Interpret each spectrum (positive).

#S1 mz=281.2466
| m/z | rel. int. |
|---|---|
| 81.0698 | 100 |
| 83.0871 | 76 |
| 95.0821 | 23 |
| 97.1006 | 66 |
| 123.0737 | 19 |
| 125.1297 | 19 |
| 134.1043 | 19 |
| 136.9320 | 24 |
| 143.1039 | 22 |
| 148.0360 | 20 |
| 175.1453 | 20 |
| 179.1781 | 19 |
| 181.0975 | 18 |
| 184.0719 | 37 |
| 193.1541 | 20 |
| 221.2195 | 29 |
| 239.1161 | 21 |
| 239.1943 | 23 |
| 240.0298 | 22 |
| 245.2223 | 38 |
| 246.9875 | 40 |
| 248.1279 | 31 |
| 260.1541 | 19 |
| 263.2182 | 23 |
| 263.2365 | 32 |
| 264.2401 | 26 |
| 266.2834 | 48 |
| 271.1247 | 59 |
Losses from the precursor: H2O to 263.2365. By mass alone: 97.1006 C7H13+, 81.0698 C6H9+. Retention time: 469 s.

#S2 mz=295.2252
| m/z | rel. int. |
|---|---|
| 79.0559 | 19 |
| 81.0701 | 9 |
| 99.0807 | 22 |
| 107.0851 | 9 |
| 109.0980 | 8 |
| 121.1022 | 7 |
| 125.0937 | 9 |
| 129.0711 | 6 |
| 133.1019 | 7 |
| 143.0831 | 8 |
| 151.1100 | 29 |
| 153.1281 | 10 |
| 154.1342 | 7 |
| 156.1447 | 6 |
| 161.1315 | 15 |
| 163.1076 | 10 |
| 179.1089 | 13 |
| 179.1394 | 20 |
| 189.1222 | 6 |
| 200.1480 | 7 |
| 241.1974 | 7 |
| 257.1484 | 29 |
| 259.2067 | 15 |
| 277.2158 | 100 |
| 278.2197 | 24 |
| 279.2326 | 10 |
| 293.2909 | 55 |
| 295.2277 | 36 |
Ion formula C18H31O3+; adduct and structure open. Retention time: 470 s.

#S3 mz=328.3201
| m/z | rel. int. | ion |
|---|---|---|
| 76.0403 | 4 |  |
| 93.0707 | 4 |  |
| 95.0848 | 4 | C7H11+ |
| 97.1053 | 3 |  |
| 124.0357 | 2 |  |
| 126.0334 | 3 |  |
| 129.1292 | 2 |  |
| 166.8640 | 2 |  |
| 170.0769 | 3 |  |
| 178.1670 | 2 |  |
| 228.9847 | 3 |  |
| 245.2331 | 3 |  |
| 255.1563 | 2 |  |
| 266.1426 | 5 |  |
| 270.1870 | 6 |  |
| 280.2973 | 7 | C19H38N+ loss of CH4O2 |
| 281.3027 | 7 |  |
| 289.1549 | 2 |  |
| 292.3055 | 3 |  |
| 293.3209 | 3 |  |
| 309.1892 | 2 |  |
| 309.2813 | 4 |  |
| 310.3090 | 100 | C20H40NO+ loss of H2O |
| 311.3129 | 23 |  |
| 312.2441 | 3 |  |
| 319.2228 | 3 |  |
| 326.3195 | 4 |  |
| 328.3188 | 13 | C20H42NO2+ (precursor) |
Ion C20H42NO2+, likely [M+H]+ of C20H41NO2; structure open. Estimated probability 0.77. Retention time: 470 s.

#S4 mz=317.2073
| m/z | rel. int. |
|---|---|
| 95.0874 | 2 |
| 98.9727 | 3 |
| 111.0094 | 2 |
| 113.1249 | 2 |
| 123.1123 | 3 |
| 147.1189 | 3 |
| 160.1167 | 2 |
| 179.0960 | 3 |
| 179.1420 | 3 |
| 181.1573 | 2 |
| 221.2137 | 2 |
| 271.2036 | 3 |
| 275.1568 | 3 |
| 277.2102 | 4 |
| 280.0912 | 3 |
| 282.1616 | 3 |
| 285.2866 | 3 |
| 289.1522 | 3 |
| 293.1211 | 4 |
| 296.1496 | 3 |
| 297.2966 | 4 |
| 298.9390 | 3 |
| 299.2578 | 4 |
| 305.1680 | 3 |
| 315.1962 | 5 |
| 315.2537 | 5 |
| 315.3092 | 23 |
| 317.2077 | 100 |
Best ion formula, uncertain: C20H29O3+. A better scan would help confirm this. Retention time: 470 s.

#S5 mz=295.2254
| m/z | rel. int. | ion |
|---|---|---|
| 81.0721 | 5 |  |
| 93.0712 | 5 |  |
| 97.0641 | 5 | C6H9O+ loss of C12H22O2 |
| 99.0800 | 15 | C6H11O+ loss of C12H20O2 |
| 121.1001 | 9 | C9H13+ loss of C9H18O3 |
| 133.1011 | 5 | C10H13+ loss of C8H18O3 |
| 135.1124 | 4 |  |
| 137.0982 | 4 |  |
| 149.1289 | 5 |  |
| 151.1126 | 14 |  |
| 161.1318 | 13 | C12H17+ loss of C6H14O3 |
| 163.1102 | 4 |  |
| 165.1255 | 4 | C11H17O+ loss of C7H14O2 |
| 167.1020 | 5 |  |
| 177.1279 | 7 | C12H17O+ loss of C6H14O2 |
| 179.1436 | 13 | C12H19O+ loss of C6H12O2 |
| 189.1212 | 5 |  |
| 199.1480 | 5 | C15H19+ loss of C3H12O3 |
| 207.1406 | 7 |  |
| 241.1944 | 7 | C18H25+ loss of 3 H2O |
| 257.1494 | 21 |  |
| 259.2023 | 10 |  |
| 275.1599 | 5 |  |
| 277.2152 | 100 | C18H29O2+ loss of H2O |
| 278.2185 | 19 |  |
| 279.2342 | 9 |  |
| 293.2927 | 32 |  |
| 295.2291 | 29 |  |
Ion C18H31O3+, likely [M+H]+ of C18H30O3; structure open. Class: Fatty Acyls. Estimated probability 0.90. Retention time: 471 s.

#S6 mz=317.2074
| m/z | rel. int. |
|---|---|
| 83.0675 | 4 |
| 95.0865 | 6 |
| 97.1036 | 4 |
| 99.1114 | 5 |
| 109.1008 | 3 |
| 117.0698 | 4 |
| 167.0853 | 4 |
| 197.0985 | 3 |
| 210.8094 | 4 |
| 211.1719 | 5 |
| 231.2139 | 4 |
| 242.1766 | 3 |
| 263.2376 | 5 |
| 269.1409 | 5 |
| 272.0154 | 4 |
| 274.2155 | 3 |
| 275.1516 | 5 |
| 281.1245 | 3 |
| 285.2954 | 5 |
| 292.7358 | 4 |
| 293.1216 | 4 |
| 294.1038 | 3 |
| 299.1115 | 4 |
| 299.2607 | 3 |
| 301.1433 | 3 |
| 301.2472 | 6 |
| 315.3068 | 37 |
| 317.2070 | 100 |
By mass alone: 117.0698 C9H9+, 109.1008 C8H13+. Retention time: 471 s.

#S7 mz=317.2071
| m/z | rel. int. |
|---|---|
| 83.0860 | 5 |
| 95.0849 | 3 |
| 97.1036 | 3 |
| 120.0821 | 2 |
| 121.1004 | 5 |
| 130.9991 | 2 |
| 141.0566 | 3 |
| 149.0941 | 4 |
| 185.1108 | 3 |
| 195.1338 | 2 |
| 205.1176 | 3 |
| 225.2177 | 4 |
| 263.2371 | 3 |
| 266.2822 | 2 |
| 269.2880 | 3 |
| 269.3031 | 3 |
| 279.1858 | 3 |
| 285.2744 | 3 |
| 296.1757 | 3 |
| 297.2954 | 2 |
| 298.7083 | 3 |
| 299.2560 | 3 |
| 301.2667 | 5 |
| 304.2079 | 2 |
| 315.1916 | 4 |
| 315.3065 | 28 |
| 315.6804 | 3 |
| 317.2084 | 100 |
By mass alone: 121.1004 C9H13+, 95.0849 C7H11+, 83.0860 C6H11+. Retention time: 472 s.

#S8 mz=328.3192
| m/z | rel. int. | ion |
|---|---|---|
| 81.0693 | 7 | C6H9+ |
| 95.0190 | 4 |  |
| 95.0890 | 6 |  |
| 109.1005 | 9 | C8H13+ |
| 121.0998 | 7 | C9H13+ |
| 139.1475 | 4 |  |
| 145.1067 | 4 |  |
| 179.1737 | 3 |  |
| 186.1469 | 4 |  |
| 205.1591 | 7 |  |
| 213.0936 | 4 |  |
| 239.2374 | 6 | C16H31O+ loss of C4H11NO |
| 245.1553 | 6 |  |
| 263.2378 | 4 |  |
| 278.2814 | 4 | C19H36N+ loss of CH6O2 |
| 280.2970 | 9 | C19H38N+ loss of CH4O2 |
| 284.2996 | 5 |  |
| 291.2374 | 6 |  |
| 292.3098 | 14 |  |
| 293.3000 | 6 |  |
| 294.2916 | 5 |  |
| 299.2578 | 5 |  |
| 310.3100 | 100 | C20H40NO+ loss of H2O |
| 311.3135 | 23 |  |
| 315.1118 | 4 |  |
| 315.6736 | 4 |  |
| 326.3100 | 11 |  |
| 328.3232 | 9 | C20H42NO2+ (precursor) |
Ion C20H42NO2+, likely [M+H]+ of C20H41NO2; structure open. Estimated probability 0.81. Retention time: 472 s.

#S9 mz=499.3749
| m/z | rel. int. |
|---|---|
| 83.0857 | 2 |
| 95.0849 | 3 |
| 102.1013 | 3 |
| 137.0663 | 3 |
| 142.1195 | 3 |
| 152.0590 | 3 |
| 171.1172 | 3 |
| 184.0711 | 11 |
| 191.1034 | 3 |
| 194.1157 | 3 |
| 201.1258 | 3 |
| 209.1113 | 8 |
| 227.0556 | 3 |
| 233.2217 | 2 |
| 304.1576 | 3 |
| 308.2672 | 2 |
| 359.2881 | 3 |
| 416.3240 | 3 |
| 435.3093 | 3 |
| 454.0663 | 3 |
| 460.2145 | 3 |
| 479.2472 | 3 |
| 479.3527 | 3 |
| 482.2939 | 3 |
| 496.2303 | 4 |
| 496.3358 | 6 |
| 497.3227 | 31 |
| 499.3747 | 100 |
By mass alone: 171.1172 C13H15+, 102.1013 C4H12N3+, 95.0849 C7H11+, 83.0857 C6H11+. Retention time: 473 s.

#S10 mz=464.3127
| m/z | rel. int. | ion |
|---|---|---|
| 83.0854 | 3 | C6H11+ |
| 97.1002 | 2 | C7H13+ |
| 98.9842 | 3 | H4O4P+ |
| 130.0478 | 3 |  |
| 137.1320 | 2 | C10H17+ |
| 149.0939 | 2 |  |
| 155.0084 | 7 |  |
| 174.1028 | 2 |  |
| 199.1499 | 2 |  |
| 223.1652 | 2 |  |
| 292.2977 | 24 | C20H38N+ loss of C3H9O6P |
| 293.2996 | 4 |  |
| 296.2899 | 2 |  |
| 310.3106 | 7 | C20H40NO+ loss of C3H7O5P |
| 313.2751 | 2 | C22H35N+• |
| 327.2860 | 17 | C20H39O3+ loss of C3H8NO3P |
| 407.2605 | 3 |  |
| 423.2812 | 2 |  |
| 445.3260 | 4 |  |
| 446.3044 | 5 | C23H45NO5P+ loss of H2O |
| 447.3080 | 2 |  |
| 448.3211 | 4 |  |
| 450.2918 | 4 |  |
| 461.2524 | 2 |  |
| 461.2918 | 2 |  |
| 462.2990 | 3 |  |
| 462.3658 | 3 |  |
| 464.3125 | 100 | C23H47NO6P+ (precursor) |
Tentatively the lipid LPE O-18:2 (C23H46NO6P, [M+H]+). Estimated probability 0.53. Retention time: 473 s.

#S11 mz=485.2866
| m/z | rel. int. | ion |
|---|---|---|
| 83.0866 | 2 |  |
| 85.1016 | 2 |  |
| 86.0995 | 2 |  |
| 104.1068 | 13 |  |
| 122.0275 | 2 |  |
| 137.1348 | 2 |  |
| 145.9963 | 2 |  |
| 155.0076 | 4 |  |
| 184.0736 | 6 |  |
| 247.0613 | 4 |  |
| 313.2235 | 5 |  |
| 313.2716 | 100 | C19H37O3+ loss of C3H9O6P |
| 314.2747 | 18 |  |
| 443.2520 | 5 |  |
| 449.2715 | 4 |  |
| 450.2818 | 3 |  |
| 467.2773 | 8 | C22H44O8P+ loss of H2O |
| 482.2997 | 5 |  |
| 482.3582 | 23 |  |
| 483.2910 | 4 |  |
| 483.3599 | 7 |  |
Tentatively the lipid LPG 16:0 (C22H45O9P, [M+H]+). A better scan would help confirm this. Estimated probability 0.69. Retention time: 473 s.

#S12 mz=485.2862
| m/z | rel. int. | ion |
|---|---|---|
| 104.1064 | 12 |  |
| 124.9979 | 4 |  |
| 155.0082 | 2 |  |
| 173.0223 | 4 |  |
| 184.0746 | 5 |  |
| 185.0718 | 2 |  |
| 239.2332 | 3 |  |
| 313.2007 | 2 |  |
| 313.2719 | 100 | C19H37O3+ loss of C3H9O6P |
| 314.2738 | 13 |  |
| 393.2401 | 3 |  |
| 443.2547 | 7 |  |
| 449.2625 | 8 | C22H42O7P+ loss of 2 H2O |
| 464.3241 | 3 |  |
| 465.2623 | 3 |  |
| 467.2823 | 12 |  |
| 482.2894 | 5 |  |
| 482.3538 | 11 |  |
| 483.2965 | 5 |  |
| 483.3553 | 12 |  |
Probably LPG 16:0, C22H45O9P, as [M+H]+. Estimated probability 0.74. Retention time: 474 s.

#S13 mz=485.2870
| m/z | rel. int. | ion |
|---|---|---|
| 85.1051 | 2 |  |
| 86.0977 | 3 |  |
| 98.9860 | 4 |  |
| 104.1084 | 10 |  |
| 125.0005 | 3 |  |
| 155.0066 | 5 |  |
| 173.0189 | 4 | C3H10O6P+ |
| 176.9895 | 4 |  |
| 184.0714 | 6 |  |
| 247.0569 | 5 | C6H16O8P+ |
| 251.2032 | 2 |  |
| 257.2326 | 2 |  |
| 313.2714 | 100 | C19H37O3+ loss of C3H9O6P |
| 314.2749 | 17 |  |
| 318.2443 | 2 |  |
| 338.2406 | 2 |  |
| 411.2746 | 2 |  |
| 413.2329 | 2 |  |
| 437.2405 | 2 |  |
| 443.2547 | 8 |  |
| 444.2515 | 2 |  |
| 449.2718 | 10 |  |
| 467.2726 | 6 | C22H44O8P+ loss of H2O |
| 482.3606 | 12 |  |
| 483.2309 | 3 |  |
| 483.2864 | 4 |  |
| 483.3614 | 6 |  |
| 485.2870 | 4 | C22H46O9P+ (precursor) |
Probably LPG 16:0, C22H45O9P, as [M+H]+. Estimated probability 0.74. Retention time: 475 s.

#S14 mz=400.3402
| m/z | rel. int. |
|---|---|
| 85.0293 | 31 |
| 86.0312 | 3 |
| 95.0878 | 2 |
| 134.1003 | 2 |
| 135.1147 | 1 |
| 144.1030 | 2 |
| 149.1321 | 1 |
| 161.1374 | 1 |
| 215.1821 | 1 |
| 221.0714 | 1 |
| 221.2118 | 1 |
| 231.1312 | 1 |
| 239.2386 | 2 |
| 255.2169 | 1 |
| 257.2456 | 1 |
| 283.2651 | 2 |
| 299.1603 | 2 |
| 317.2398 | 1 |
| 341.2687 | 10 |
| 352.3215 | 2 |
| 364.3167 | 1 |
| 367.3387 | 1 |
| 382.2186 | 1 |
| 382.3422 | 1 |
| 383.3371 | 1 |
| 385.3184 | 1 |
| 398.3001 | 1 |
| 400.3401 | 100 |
Ion formula C23H46NO4+; adduct and structure open. A better scan would help confirm this. Retention time: 477 s.

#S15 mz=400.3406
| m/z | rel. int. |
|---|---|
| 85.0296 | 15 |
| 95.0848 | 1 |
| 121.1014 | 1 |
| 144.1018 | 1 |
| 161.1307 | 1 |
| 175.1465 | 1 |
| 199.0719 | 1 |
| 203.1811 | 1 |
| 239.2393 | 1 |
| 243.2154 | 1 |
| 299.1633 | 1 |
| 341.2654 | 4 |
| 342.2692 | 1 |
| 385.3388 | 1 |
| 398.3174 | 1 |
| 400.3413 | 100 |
Ion formula C23H46NO4+; adduct and structure open. A better scan would help confirm this. Retention time: 478 s.

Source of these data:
Organism: Mus musculus
Mass spectrometer: maXis
Preparation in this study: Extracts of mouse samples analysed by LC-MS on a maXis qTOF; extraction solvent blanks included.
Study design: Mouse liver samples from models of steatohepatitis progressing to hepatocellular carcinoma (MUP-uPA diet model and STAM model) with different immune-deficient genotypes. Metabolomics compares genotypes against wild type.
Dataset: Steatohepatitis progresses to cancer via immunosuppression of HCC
